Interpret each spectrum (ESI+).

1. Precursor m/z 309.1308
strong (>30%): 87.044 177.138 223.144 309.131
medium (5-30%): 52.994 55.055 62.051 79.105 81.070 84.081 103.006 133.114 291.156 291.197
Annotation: Best ion formula, uncertain: C12H25N2O3S2+. A better scan would help confirm this. Estimated probability 0.77. Retention time: 176 s.
Fragment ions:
- m/z 309.131 C12H25N2O3S2+ (precursor)
- m/z 223.144 C12H19N2O2+ loss of H6OS2
- m/z 177.138 C11H17N2+
- m/z 87.044 C4H7O2+
- m/z 84.081 C5H10N+
- m/z 81.070 C6H9+
- m/z 55.055 C4H7+

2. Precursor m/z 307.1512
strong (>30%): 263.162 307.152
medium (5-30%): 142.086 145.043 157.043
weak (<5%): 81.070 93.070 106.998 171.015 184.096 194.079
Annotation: Composition C15H24NaO5+; not identified further. A better scan would help confirm this. Estimated probability 0.91. Retention time: 178 s.
Fragment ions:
- m/z 307.152 C15H24NaO5+ (precursor)
- m/z 263.162 C14H24NaO3+ loss of CO2
- m/z 106.998 C2H3O5+
- m/z 93.070 C7H9+
- m/z 81.070 C6H9+

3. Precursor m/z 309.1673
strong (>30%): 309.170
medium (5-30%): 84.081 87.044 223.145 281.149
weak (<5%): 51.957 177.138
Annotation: Low-mass fragments fit 87.044 C4H7O2+, 84.081 C5H10N+. Retention time: 177 s.

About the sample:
Species: Mus musculus
MS platform: Q Exactive
Social defeat: SHC
Latitude and longitude as deposited: 40.10 N, 107.25 W
Strain: C57BL/6N
Treatment: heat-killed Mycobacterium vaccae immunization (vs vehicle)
Material: feces
Setting: chronic disruption of rhythms
Time: day 62
Method: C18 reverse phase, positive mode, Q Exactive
Title: ONR Primary - Stool
Accession: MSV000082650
